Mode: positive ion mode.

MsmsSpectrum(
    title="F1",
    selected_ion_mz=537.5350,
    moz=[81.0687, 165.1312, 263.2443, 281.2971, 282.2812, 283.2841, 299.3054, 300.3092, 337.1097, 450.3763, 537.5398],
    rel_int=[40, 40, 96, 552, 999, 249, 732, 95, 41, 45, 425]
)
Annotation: Ion formula probably C34H69N2O2+. This scan alone may not settle the call. It comes off at 8.4 min.

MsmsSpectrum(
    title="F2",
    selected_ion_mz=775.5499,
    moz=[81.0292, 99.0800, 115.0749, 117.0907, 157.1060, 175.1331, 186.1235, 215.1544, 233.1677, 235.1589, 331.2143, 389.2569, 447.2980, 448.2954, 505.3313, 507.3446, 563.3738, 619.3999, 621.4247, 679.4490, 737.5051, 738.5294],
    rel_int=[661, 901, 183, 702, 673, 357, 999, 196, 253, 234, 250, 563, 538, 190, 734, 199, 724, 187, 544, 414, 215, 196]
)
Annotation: Ion formula probably C42H80O10P+. It comes off at 8.5 min.

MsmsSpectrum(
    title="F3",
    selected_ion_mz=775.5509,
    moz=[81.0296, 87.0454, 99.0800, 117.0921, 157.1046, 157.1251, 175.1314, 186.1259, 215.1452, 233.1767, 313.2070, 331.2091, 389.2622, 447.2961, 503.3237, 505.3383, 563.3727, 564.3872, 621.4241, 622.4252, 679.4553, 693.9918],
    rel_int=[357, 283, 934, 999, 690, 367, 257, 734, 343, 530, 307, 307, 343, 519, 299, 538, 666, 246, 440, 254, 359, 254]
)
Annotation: Fragments with one fitting formula: 99.0800 C6H11O+. It comes off at 8.5 min.

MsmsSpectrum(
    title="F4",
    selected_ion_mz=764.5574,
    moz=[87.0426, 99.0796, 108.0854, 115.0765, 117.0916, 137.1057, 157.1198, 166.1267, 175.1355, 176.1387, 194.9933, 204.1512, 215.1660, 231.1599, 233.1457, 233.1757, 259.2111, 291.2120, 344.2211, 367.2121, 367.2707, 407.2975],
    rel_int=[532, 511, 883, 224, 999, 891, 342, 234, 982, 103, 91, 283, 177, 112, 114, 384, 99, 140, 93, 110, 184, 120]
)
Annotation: Ion formula probably C44H79NO7P+. This scan alone may not settle the call. It comes off at 8.5 min.

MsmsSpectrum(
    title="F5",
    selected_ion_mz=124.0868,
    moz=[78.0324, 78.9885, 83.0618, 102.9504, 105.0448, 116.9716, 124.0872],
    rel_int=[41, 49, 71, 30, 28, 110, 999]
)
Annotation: The ion is C6H10N3+. This scan alone may not settle the call. It comes off at 8.5 min.

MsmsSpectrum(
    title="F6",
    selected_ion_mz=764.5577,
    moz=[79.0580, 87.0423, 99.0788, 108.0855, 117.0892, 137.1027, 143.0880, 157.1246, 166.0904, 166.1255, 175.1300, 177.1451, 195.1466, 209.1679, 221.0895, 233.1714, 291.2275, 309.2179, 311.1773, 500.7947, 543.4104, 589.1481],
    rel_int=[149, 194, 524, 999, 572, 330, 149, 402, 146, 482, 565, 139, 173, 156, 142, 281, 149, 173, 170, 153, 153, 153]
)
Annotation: Ion formula probably C44H79NO7P+. This scan alone may not settle the call. Much of the strong signal is not assigned to this ion. It comes off at 8.5 min.

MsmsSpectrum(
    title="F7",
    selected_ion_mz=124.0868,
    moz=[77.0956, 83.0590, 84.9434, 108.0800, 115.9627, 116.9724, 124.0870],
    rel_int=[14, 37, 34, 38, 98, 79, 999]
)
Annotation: Ion formula probably C6H10N3+. It comes off at 8.5 min.

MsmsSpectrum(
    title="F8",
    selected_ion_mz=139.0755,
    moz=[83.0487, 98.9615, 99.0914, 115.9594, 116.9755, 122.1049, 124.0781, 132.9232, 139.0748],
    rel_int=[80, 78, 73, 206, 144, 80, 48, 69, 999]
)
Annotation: Ion formula probably C8H11O2+. It comes off at 8.6 min.

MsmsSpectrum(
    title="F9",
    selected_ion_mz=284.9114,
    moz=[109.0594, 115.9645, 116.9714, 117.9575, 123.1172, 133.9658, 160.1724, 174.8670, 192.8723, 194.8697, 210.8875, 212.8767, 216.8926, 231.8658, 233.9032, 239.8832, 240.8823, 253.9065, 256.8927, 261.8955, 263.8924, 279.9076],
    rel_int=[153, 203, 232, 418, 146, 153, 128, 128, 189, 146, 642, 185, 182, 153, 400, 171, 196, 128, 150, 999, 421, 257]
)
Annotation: Reads as inorganic or metal-containing ion. Confidence 0.65. It comes off at 8.6 min.

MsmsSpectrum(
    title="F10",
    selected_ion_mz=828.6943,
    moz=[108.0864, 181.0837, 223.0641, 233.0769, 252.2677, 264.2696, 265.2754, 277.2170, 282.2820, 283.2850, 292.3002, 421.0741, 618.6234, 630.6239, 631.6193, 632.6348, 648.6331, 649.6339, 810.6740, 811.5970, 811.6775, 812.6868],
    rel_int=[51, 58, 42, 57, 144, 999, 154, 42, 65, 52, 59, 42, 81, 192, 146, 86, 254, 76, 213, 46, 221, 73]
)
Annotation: The ion is C48H94NO9+. It comes off at 8.6 min.

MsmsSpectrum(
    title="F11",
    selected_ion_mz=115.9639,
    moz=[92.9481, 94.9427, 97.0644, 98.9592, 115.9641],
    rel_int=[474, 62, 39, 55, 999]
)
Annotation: Reads as inorganic or metal-containing ion. Confidence 0.65. It comes off at 8.6 min.

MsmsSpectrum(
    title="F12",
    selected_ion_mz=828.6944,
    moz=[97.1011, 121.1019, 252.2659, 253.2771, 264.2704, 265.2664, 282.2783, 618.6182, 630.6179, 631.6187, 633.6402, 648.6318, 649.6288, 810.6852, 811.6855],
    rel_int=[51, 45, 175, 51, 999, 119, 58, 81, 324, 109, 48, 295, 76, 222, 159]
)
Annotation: The ion is C48H94NO9+. It comes off at 8.6 min.

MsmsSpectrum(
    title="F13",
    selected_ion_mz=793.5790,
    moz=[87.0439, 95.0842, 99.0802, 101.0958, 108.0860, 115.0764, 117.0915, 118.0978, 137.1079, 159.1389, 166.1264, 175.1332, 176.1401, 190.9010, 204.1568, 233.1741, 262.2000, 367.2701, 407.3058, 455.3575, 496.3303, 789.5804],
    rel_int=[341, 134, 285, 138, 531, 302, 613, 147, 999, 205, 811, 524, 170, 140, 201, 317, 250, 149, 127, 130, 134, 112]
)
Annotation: Fragments with one fitting formula: 118.0978 C4H12N3O+, 117.0915 C6H13O2+, 101.0958 C6H13O+, 99.0802 C6H11O+, 87.0439 C4H7O2+. It comes off at 8.6 min.

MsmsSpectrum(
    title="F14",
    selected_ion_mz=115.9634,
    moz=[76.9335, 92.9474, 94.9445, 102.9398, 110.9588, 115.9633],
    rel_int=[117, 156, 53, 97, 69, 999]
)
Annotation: Reads as inorganic or metal-containing ion. Confidence 0.80. It comes off at 8.6 min.

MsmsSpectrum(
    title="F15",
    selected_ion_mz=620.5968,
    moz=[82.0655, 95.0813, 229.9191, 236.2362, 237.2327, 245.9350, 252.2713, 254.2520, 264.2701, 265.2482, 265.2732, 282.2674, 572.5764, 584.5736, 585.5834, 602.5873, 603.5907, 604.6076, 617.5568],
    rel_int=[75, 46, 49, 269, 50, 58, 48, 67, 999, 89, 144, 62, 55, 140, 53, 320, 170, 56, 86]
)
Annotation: Ion formula probably C40H78NO3+. It comes off at 8.7 min.

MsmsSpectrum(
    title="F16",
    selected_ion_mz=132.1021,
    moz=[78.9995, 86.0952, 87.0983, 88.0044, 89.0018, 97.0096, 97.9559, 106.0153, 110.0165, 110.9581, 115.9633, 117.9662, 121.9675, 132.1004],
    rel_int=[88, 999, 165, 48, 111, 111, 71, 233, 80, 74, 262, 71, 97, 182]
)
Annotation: The ion is C6H14NO2+. This scan alone may not settle the call. It comes off at 8.7 min.

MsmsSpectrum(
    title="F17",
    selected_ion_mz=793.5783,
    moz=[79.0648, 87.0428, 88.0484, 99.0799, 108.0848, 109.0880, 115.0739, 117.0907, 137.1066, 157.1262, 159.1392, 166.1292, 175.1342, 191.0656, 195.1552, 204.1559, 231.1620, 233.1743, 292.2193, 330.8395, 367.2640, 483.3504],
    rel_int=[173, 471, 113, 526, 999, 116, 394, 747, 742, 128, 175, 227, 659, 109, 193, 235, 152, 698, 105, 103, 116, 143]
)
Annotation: Fragments with one fitting formula: 117.0907 C6H13O2+, 99.0799 C6H11O+. It comes off at 8.7 min.

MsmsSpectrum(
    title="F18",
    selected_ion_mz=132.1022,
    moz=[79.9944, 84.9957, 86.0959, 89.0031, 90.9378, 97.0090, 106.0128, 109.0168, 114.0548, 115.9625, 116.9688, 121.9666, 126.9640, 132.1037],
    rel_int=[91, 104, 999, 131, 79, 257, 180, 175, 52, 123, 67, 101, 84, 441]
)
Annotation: The ion is C6H14NO2+. This scan alone may not settle the call. It comes off at 8.7 min.

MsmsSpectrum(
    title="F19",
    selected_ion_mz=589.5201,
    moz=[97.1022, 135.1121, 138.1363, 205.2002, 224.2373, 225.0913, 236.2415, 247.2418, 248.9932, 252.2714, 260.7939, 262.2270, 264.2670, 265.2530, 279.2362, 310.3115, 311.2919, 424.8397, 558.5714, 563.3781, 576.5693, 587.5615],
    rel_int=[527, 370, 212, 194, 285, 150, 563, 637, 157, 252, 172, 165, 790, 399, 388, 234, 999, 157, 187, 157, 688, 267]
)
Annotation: Ion formula probably C38H69O4+. Much of the strong signal is not assigned to this ion. It comes off at 8.7 min.

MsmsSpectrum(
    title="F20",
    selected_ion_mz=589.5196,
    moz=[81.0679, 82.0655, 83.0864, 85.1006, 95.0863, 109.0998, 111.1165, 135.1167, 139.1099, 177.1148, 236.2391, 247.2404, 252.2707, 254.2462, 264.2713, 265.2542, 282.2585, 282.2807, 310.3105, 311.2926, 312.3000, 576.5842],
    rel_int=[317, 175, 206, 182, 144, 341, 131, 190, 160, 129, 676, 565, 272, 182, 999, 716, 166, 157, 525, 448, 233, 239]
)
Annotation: Ion formula probably C38H69O4+. Much of the strong signal is not assigned to this ion. It comes off at 8.7 min.

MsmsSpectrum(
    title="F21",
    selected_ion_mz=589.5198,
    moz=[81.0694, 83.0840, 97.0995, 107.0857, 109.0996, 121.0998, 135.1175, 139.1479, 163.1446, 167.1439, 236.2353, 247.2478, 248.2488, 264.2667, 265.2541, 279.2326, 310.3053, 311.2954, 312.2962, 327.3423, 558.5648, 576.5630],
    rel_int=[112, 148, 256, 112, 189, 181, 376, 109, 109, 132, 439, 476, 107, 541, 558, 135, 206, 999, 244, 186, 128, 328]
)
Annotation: The ion is C38H69O4+. Much of the strong signal is not assigned to this ion. It comes off at 8.8 min.

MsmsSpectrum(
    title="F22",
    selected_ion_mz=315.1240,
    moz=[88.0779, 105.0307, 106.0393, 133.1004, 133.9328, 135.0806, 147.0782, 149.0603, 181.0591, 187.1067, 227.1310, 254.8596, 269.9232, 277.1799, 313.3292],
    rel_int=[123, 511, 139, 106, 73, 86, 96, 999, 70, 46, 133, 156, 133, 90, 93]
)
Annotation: [M+H]+ of C18H18O5; best candidate, uncertain: Diethylene glycol dibenzoate, O=C(OCCOCCOC(=O)c1ccccc1)c1ccccc1. Much of the strong signal is not assigned to this ion. It comes off at 8.8 min.

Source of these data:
Species: Homo sapiens
MS platform: maXis
Sample metadata: recent antibiotic use: <6 months; material: stool; extract: ethanol extraction; clinical group: rotavirus vaccine non-responder
Study: CMI - UVA Fecal Metabolomics 10.11.2018
MassIVE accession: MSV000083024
